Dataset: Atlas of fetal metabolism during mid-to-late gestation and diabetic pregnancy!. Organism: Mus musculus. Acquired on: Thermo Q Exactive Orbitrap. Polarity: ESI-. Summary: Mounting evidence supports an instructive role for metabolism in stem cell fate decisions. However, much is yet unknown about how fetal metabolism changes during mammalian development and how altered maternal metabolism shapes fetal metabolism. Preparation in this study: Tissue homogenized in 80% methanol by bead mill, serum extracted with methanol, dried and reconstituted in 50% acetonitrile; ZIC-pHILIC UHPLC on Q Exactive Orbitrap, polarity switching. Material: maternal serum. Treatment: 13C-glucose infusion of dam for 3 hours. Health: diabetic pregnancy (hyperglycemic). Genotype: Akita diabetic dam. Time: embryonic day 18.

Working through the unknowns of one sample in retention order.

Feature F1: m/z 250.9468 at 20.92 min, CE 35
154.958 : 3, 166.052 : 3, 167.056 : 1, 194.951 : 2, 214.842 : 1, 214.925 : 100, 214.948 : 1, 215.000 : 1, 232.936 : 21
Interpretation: Reads as inorganic or metal-containing ion.

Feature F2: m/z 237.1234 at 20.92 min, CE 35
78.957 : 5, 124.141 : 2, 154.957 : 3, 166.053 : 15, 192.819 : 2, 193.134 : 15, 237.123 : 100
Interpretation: Ion formula probably C12H17N2O3-. This scan alone may not settle the call.

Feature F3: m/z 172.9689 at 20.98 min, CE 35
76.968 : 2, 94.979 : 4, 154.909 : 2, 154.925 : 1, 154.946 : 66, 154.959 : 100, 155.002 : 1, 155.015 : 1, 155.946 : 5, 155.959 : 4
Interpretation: Reads as inorganic or metal-containing ion.

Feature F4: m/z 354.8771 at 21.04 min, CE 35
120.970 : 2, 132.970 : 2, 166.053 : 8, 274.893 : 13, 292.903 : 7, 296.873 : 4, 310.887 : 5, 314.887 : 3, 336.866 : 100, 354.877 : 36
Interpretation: Reads as inorganic or metal-containing ion.

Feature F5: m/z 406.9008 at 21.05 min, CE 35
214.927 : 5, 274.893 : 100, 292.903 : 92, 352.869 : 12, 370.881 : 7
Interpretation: Reads as inorganic or metal-containing ion.

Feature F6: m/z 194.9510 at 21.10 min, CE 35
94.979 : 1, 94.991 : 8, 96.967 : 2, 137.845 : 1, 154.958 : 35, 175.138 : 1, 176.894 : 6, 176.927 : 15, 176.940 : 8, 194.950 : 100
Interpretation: Reads as inorganic or metal-containing ion.

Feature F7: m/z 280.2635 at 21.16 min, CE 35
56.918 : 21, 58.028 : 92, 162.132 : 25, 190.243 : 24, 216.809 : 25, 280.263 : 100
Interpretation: Ion formula probably C18H34NO-. Much of the strong signal is not assigned to this ion.

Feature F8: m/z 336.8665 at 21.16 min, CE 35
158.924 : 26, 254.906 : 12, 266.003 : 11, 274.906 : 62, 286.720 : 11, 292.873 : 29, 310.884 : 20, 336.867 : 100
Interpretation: Reads as inorganic or metal-containing ion.

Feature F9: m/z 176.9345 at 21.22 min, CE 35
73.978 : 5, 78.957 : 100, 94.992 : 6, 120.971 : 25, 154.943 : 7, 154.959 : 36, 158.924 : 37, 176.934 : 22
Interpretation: Reads as inorganic or metal-containing ion.

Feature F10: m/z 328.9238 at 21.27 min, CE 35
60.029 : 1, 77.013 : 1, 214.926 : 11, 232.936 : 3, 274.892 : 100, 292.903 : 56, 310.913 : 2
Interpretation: Reads as inorganic or metal-containing ion.

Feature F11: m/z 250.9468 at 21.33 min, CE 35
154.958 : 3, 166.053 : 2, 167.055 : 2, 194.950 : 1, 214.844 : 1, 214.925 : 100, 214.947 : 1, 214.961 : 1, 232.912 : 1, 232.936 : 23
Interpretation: Reads as inorganic or metal-containing ion.

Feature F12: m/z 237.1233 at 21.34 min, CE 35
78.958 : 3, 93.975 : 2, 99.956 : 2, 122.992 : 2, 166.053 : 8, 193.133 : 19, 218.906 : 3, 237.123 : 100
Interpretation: Ion formula probably C12H17N2O3-. This scan alone may not settle the call.

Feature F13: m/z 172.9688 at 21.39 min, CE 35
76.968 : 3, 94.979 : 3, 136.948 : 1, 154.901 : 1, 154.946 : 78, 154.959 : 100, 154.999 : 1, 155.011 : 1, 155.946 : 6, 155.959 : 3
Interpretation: Reads as inorganic or metal-containing ion.

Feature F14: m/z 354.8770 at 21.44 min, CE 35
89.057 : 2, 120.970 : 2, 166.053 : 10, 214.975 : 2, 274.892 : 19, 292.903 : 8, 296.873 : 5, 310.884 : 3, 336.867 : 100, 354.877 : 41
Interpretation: Reads as inorganic or metal-containing ion.

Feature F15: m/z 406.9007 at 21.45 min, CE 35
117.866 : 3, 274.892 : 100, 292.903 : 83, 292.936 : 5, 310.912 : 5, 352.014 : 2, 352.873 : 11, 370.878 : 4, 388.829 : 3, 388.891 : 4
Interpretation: Reads as inorganic or metal-containing ion.
